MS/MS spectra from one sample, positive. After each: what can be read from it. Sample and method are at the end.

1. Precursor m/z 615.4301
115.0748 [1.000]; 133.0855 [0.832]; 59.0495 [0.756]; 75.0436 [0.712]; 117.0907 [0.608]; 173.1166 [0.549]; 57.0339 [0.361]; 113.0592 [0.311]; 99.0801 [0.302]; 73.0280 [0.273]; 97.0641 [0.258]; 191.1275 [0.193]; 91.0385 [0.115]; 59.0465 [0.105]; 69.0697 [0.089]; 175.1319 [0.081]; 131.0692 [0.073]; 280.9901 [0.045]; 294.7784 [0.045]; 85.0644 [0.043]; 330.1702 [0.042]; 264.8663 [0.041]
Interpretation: [M+H]+ of C30H62O12; a weak lead is CC(O)COC(C)COC(C)COC(COCC(C)OCC(C)OC(C)CO)COCC(C)OCC(C)OC(C)CO or something close to it. (p = 0.52). tR 420 s.
Candidates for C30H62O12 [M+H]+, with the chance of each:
- CC(O)COC(C)COC(C)COCC(COCC(C)OCC(C)OCC(C)O)OCC(C)OCC(C)OCC(C)O, p=0.07
- CC(CO)OCC(C)OCC(C)OCC(C)OCC(C)OCC(C)OCC(C)OCC(C)OCC(C)OCC(O)CO (in silico), p=0.05
- COCCOCC(O)COC(C)COC(C)COC(C)COC(C)COC(C)COC(C)COC(C)COC(C)CO, p=0.04
- CC(O)COC(C)COC(C)COC(COCC(C)OCC(C)OC(C)CO)COCC(C)OCC(C)OC(C)CO, p=0.03
- none of these, p=0.81

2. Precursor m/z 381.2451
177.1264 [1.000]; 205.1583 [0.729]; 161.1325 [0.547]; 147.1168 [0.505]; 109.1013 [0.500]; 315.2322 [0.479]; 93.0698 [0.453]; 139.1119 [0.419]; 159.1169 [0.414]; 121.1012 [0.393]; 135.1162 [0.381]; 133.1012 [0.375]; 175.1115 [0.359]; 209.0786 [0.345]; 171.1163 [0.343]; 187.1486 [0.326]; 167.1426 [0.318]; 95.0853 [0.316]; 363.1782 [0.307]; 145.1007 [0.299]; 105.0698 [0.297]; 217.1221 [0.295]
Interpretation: Small ions: 171.1163 C13H15+, 167.1426 C11H19O+, 147.1168 C11H15+, 135.1162 C10H15+, 133.1012 C10H13+, 121.1012 C9H13+, 109.1013 C8H13+, 93.0698 C7H9+. No confident formula. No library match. tR 421 s.

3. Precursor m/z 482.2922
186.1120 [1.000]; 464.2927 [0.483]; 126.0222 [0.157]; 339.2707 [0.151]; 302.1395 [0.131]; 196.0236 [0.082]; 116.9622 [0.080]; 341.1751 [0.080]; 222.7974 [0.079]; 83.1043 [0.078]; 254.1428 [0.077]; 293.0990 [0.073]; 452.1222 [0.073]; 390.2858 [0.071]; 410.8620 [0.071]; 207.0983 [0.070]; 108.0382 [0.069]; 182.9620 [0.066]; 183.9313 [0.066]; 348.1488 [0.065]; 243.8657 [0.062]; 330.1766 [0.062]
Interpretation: Ion formula probably C26H44NO5S+. This ion alone may not settle the call. (p = 0.72). tR 422 s.

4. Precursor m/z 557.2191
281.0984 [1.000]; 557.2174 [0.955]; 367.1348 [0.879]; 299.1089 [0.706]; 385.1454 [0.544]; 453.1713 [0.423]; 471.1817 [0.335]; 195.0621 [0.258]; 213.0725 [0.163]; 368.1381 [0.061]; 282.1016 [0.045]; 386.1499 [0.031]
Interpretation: [M+Na]+ of C24H38O13, probably CC(O)CC(=O)OC(C)CC(=O)OC(C)CC(=O)OC(C)CC(=O)OC(C)CC(=O)OC(C)CC(=O)O. Likely class: Carboxylic acids and derivatives. (p = 0.79). tR 424 s.
Candidates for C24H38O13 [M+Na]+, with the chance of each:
- CC(O)CC(=O)OC(C)CC(=O)OC(C)CC(=O)OC(C)CC(=O)OC(C)CC(=O)OC(C)CC(=O)O, p=0.79
- none of these, p=0.21

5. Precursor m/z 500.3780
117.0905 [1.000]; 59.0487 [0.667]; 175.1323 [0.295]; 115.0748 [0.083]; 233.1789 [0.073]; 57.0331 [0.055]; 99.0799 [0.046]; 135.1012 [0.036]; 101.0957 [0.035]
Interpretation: [M+NH4]+ of C24H50O9, probably PPG (8), CC(O)COC(C)COC(C)COC(C)COC(C)COC(C)COC(C)COC(C)CO. Likely class: Organooxygen compounds. (p = 0.72). tR 427 s.
Candidates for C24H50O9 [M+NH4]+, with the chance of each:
- PPG (8), CC(O)COC(C)COC(C)COC(C)COC(C)COC(C)COC(C)COC(C)CO, p=0.72
- CC(O)COC(C)COC(C)COC(C)COCC(C)OCC(C)OCC(C)OCC(C)O, p=0.06
- none of these, p=0.22

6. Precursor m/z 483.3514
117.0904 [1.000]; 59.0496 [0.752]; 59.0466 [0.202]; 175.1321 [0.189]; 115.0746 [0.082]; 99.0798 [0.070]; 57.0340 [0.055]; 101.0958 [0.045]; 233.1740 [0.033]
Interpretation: [M+H]+ of C24H50O9; best candidate, uncertain: PPG (8), CC(O)COC(C)COC(C)COC(C)COC(C)COC(C)COC(C)COC(C)CO. Likely class: Organooxygen compounds. (p = 0.68). tR 428 s.
Candidates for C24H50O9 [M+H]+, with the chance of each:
- PPG (8), CC(O)COC(C)COC(C)COC(C)COC(C)COC(C)COC(C)COC(C)CO, p=0.68
- none of these, p=0.32

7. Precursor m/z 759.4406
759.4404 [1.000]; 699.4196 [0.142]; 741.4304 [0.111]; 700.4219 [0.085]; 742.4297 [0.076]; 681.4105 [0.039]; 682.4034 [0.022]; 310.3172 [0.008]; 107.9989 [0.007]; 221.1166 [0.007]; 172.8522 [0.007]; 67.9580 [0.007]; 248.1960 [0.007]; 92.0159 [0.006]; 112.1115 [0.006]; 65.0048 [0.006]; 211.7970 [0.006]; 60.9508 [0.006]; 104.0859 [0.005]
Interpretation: Mass differences fit H2O to 741.4304, C2H4O2 to 699.4196. No confident formula. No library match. tR 431 s.

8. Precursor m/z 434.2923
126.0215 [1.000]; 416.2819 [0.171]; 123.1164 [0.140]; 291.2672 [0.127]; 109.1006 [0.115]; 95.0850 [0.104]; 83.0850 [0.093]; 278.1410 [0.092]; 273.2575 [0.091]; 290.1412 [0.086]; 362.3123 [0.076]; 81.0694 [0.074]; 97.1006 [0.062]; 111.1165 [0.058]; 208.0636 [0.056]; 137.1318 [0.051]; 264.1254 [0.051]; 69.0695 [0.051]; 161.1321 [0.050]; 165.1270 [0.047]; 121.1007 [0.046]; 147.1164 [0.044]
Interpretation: Mass differences fit H2O to 416.2819. Tentatively the lipid FA 20:1;O amide of taurine (C22H43NO5S, [M+H]+). (p = 0.67). tR 434 s.

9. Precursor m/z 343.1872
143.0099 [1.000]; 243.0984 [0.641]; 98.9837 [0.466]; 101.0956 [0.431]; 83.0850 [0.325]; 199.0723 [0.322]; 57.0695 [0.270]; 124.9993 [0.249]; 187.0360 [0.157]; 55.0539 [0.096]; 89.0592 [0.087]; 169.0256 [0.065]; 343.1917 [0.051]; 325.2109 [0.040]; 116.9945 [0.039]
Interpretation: [M+H]+ of C14H31O7P; best candidate, uncertain: bis(2-butoxyethyl) 2-hydroxyethyl phosphate, CCCCOCCOP(=O)(OCCO)OCCOCCCC. (p = 0.63). tR 436 s.
Candidates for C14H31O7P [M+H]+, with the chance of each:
- bis(2-butoxyethyl) 2-hydroxyethyl phosphate, CCCCOCCOP(=O)(OCCO)OCCOCCCC, p=0.63
- CCCCOCCOCCOP(=O)(O)OCCOCCCC (in silico), p=0.05
- none of these, p=0.32

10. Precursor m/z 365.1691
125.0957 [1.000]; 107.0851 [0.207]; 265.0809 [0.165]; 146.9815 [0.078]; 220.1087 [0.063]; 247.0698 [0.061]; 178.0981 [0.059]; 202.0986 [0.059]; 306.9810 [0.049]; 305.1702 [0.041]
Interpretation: Likely formula C14H31O7P ([M+Na]+, ion C14H31NaO7P+). This scan alone may not settle the call. (p = 0.71). tR 438 s.
Candidates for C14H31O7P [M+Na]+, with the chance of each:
- bis(2-butoxyethyl) 2-hydroxyethyl phosphate, CCCCOCCOP(=O)(OCCO)OCCOCCCC, p=0.35
- none of these, p=0.65

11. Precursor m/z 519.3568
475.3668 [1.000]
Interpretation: Mass differences fit CO2 to 475.3668. Ion formula probably C33H47N2O3+. (p = 0.81). tR 448 s.

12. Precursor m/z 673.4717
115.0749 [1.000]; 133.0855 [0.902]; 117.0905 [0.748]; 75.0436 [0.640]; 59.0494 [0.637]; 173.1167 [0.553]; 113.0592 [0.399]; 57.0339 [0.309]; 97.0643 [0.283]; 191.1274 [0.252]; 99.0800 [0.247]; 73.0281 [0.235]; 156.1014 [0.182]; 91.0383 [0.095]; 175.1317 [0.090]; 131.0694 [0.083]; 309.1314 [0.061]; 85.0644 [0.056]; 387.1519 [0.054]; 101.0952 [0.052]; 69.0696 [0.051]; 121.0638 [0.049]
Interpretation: Likely formula C33H68O13 ([M+H]+, ion C33H69O13+). (p = 0.71). tR 454 s.
Candidates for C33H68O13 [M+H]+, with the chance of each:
- CC(COCC(C)OC(C)COCC(C)OC(C)CO)OCC(O)COCC(C)OCC(C)OC(C)COCC(C)OC(C)CO, p=0.18
- CC(O)COC(C)COC(C)COC(C)COC(C)COC(C)COC(C)COC(C)COC(C)COC(C)COCC(O)CO (in silico), p=0.04
- CC(CO)OCC(C)OCC(C)OCC(C)OCC(C)OCC(C)OCC(C)OCC(C)OCC(C)OCC(C)OCC(O)CO (in silico), p=0.04
- none of these, p=0.74

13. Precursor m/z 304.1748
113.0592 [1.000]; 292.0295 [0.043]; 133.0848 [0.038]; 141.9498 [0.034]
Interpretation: Ion formula probably C14H26NO6+. Likely class: Carboxylic acids and derivatives. (p = 0.80). tR 456 s.

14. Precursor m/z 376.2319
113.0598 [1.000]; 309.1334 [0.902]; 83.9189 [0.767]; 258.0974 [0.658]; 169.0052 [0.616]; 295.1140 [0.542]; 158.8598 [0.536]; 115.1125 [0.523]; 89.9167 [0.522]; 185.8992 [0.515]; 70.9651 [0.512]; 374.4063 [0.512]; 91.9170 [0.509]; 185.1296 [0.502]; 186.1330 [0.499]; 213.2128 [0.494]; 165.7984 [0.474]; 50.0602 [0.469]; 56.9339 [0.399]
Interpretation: Ion formula probably C18H34NO7+. This ion alone may not settle the call. tR 458 s.

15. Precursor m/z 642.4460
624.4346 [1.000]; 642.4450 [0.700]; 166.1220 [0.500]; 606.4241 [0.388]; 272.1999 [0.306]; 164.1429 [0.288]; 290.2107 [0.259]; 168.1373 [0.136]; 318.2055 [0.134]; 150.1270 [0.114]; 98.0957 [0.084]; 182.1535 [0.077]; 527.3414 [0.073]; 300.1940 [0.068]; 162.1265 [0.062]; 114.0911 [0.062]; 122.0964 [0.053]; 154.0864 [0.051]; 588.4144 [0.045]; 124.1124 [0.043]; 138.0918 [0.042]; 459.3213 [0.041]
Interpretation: Mass differences fit H2O to 624.4346, 2 H2O to 606.4241. Ion formula probably C37H60N3O6+. (p = 0.80). tR 459 s.

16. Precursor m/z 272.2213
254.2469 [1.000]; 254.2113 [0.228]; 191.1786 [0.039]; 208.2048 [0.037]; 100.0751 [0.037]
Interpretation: Mass differences fit H2O to 254.2113. Ion formula probably C15H30NO3+. tR 461 s.

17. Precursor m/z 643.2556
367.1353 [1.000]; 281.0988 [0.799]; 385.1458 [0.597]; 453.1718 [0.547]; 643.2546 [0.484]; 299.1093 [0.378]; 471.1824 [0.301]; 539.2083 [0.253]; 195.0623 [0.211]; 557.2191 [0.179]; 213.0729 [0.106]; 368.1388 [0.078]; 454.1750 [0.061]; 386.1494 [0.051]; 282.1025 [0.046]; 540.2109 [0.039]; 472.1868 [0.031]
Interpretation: [M+Na]+ of C28H44O15, probably CC(O)CC(=O)OC(C)CC(=O)OC(C)CC(=O)OC(C)CC(=O)OC(C)CC(=O)OC(C)CC(=O)OC(C)CC(=O)O. Likely class: Carboxylic acids and derivatives. (p = 0.80). tR 463 s.
Candidates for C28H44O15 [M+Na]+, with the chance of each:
- CC(O)CC(=O)OC(C)CC(=O)OC(C)CC(=O)OC(C)CC(=O)OC(C)CC(=O)OC(C)CC(=O)OC(C)CC(=O)O, p=0.80
- none of these, p=0.20

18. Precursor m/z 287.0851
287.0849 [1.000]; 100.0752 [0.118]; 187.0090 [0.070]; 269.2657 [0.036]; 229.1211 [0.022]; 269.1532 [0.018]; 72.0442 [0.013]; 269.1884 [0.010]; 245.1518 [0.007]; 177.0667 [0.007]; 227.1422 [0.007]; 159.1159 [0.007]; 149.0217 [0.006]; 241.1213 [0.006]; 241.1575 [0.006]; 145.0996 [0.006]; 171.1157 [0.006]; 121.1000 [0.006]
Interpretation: Small ions: 100.0752 C5H10NO+, 72.0442 C3H6NO+. No confident formula. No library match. tR 464 s.

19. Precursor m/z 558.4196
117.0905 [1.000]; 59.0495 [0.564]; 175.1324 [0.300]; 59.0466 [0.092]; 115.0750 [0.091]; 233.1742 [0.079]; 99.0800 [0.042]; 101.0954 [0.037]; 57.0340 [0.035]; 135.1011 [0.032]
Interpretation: [M+NH4]+ of C27H56O10, probably PPG (9), CC(O)COC(C)COC(C)COC(C)COC(C)COC(C)COC(C)COC(C)COC(C)CO. (p = 0.70). tR 465 s.
Candidates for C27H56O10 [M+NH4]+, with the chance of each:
- PPG (9), CC(O)COC(C)COC(C)COC(C)COC(C)COC(C)COC(C)COC(C)COC(C)CO, p=0.70
- none of these, p=0.30

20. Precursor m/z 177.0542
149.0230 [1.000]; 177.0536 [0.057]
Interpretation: Mass differences fit C2H4 to 149.0230. The ion is C10H9O3+. (p = 0.96). tR 466 s.
Candidates, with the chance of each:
- Monoethyl phthalate, CCOC(=O)c1ccccc1C(=O)O as [M+H-H2O]+, p=0.30
- 3,4-dihydro-2-benzoxepine-1,5-dione, O=C1CCOC(=O)c2ccccc21 as [M+H]+, p=0.05
- none of these, p=0.65

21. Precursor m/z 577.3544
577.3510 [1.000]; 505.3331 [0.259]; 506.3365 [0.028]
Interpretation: [M+Na]+ of C27H54O11; best candidate, uncertain: CCCCCCCCOCCOCCOCCOCCOCCOCCOCCOCCOCCC(=O)O. Likely class: Carboxylic acids and derivatives. (p = 0.51). tR 468 s.
Candidates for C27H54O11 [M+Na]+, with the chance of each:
- CCCCCCCCOCCOCCOCCOCCOCCOCCOCCOCCOCCC(=O)O, p=0.51
- none of these, p=0.49

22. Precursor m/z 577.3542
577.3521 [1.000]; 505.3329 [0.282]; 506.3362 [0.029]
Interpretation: [M+Na]+ of C27H54O11; best candidate, uncertain: CCCCCCCCOCCOCCOCCOCCOCCOCCOCCOCCOCCC(=O)O. Likely class: Carboxylic acids and derivatives. (p = 0.51). tR 469 s.
Candidates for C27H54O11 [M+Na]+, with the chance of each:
- CCCCCCCCOCCOCCOCCOCCOCCOCCOCCOCCOCCC(=O)O, p=0.51
- none of these, p=0.49

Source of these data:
Source given for the study: environmental samples
MS platform: LTQ Orbitrap Elite
Study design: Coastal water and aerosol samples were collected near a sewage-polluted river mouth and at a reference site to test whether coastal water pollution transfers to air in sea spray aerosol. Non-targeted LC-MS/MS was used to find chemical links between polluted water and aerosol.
Material: sea spray aerosol on filter
Project: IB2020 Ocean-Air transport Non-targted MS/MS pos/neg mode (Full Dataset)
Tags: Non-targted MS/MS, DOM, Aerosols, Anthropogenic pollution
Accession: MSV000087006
